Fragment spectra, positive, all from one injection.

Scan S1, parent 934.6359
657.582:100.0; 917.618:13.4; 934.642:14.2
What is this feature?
A weak lead: PI 40:3, C49H89O13P, [M+NH4]+. (p = 0.68). It comes off at 6.8 min.
Assigned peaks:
- 657.582: C43H77O4+
- 917.618: C49H90O13P+ (NH3 lost)
- 934.642: C49H93NO13P+ precursor

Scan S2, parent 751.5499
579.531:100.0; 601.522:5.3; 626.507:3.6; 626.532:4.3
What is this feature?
Likely formula C40H79O10P ([M+H]+, ion C40H80O10P+). This scan alone may not settle the call. (p = 0.75). It comes off at 6.5 min.
Assigned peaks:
- 601.522: C39H69O4+ (CH11O6P lost)

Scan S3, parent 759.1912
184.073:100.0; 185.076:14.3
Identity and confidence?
Formula candidates: C31H39N2O18S+, score 0.14. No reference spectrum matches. It comes off at 6.7 min.

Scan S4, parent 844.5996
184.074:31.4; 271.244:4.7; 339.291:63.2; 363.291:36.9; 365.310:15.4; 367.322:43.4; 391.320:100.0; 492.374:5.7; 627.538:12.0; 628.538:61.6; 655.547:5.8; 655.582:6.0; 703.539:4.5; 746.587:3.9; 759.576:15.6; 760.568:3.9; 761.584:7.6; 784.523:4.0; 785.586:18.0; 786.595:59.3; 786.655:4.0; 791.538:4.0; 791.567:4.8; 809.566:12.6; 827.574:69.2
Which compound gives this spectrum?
Neutral losses: NH3 to 827.574, H2O + NH3 to 809.566. Formula: undetermined. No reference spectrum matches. It comes off at 6.3 min.

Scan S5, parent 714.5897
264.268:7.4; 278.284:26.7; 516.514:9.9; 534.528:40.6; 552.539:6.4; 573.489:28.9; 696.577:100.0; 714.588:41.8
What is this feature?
A weak lead: HexCer 35:1;O2, C41H79NO8, [M+H]+. (p = 0.59). It comes off at 6.4 min.
Assigned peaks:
- 264.268: C18H34N+
- 278.284: C19H36N+
- 516.514: C35H66NO+ (C6H14O7 lost)
- 534.528: C35H68NO2+ (C6H12O6 lost)
- 552.539: C35H70NO3+ (C6H10O5 lost)
- 696.577: C41H78NO7+ (H2O lost)
- 714.588: C41H80NO8+ precursor

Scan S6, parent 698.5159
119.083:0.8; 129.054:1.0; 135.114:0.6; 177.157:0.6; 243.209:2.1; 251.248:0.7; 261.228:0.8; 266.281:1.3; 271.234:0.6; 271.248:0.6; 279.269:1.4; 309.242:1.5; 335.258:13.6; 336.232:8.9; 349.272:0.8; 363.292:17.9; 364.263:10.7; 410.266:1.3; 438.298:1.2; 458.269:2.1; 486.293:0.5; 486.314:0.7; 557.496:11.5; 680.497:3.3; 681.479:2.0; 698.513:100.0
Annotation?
Best ion formula, uncertain: C39H73NO7P+. This scan alone may not settle the call. (p = 0.62). It comes off at 6.5 min.
Assigned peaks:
- 129.054: C6H9O3+
- 279.269: C19H35O+
- 309.242: C19H33O3+
- 335.258: C21H35O3+
- 349.272: C22H37O3+
- 410.266: C19H41NO6P+
- 438.298: C21H45NO6P+
- 458.269: C23H41NO6P+
- 557.496: C37H65O3+ (C2H8NO4P lost)
- 698.513: C39H73NO7P+ precursor

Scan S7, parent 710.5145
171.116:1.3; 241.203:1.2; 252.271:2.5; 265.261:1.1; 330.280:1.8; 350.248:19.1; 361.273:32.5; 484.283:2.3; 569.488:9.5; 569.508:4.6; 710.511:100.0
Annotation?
Best ion formula, uncertain: C40H73NO7P+. It comes off at 6.4 min.
Assigned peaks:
- 330.280: C22H36NO+
- 361.273: C23H37O3+
- 484.283: C25H43NO6P+
- 569.508: C35H70O3P+ (C5H3NO4 lost)
- 710.511: C40H73NO7P+ precursor

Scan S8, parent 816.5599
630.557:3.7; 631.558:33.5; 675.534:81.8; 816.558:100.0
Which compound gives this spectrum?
Best ion formula, uncertain: C47H79NO8P+. Likely class: Glycerophospholipids. (p = 0.60). It comes off at 6.6 min.
Assigned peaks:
- 675.534: C45H71O4+ (C2H8NO4P lost)
- 816.558: C47H79NO8P+ precursor

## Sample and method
Sample origin: Homo sapiens
Run details: material: HuH-7_Lok liver cell line cells; dose: 200 µM oleate for 24 h; medium: delipidated serum DMEM; genotype: non-targeting shRNA control; treatment: BSA-oleate; strain: HuH-7_Lok
Data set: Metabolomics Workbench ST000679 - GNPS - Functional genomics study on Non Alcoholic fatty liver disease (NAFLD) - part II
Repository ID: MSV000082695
